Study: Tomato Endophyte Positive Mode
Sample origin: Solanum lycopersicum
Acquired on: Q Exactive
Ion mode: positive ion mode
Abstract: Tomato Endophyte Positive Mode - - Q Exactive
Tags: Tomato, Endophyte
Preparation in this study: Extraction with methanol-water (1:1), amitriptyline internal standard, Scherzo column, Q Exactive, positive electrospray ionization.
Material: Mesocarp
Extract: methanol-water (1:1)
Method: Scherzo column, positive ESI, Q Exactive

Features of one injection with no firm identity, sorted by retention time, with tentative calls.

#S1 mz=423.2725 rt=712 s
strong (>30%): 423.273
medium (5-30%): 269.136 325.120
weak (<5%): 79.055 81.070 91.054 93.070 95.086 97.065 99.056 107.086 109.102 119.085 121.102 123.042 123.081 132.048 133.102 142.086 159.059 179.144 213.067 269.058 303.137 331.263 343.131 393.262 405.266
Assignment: Tentative composition C24H39O6+. This scan alone may not settle the call.

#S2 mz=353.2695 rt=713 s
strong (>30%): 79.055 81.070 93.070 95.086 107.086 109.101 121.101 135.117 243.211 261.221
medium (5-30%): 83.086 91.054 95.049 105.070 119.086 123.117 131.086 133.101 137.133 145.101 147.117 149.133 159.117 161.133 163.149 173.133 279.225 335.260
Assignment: Tentatively the lipid MG 18:3 (C21H36O4, [M+H]+).
Peaks: 79.055 = C6H7+; 81.070 = C6H9+; 83.086 = C6H11+; 91.054 = C7H7+; 93.070 = C7H9+; 95.049 = C6H7O+; 95.086 = C7H11+; 105.070 = C8H9+; 107.086 = C8H11+; 109.101 = C8H13+; 119.086 = C9H11+; 121.101 = C9H13+; 123.117 = C9H15+; 131.086 = C10H11+; 133.101 = C10H13+; 135.117 = C10H15+; 137.133 = C10H17+; 145.101 = C11H13+; 147.117 = C11H15+; 149.133 = C11H17+; 159.117 = C12H15+ (loss of C9H22O4); 161.133 = C12H17+ (loss of C9H20O4); 163.149 = C12H19+ (loss of C9H18O4); 173.133 = C13H17+ (loss of C8H20O4); 243.211 = C18H27+ (loss of C3H10O4); 261.221 = C18H29O+ (loss of C3H8O3)

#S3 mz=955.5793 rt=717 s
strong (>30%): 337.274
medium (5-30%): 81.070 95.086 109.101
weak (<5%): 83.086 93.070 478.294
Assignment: Tentative composition C46H89N2O14P2+. Class: Glycerophospholipids.
Peaks: 81.070 = C6H9+; 83.086 = C6H11+; 93.070 = C7H9+; 95.086 = C7H11+; 109.101 = C8H13+; 337.274 = C21H37O3+
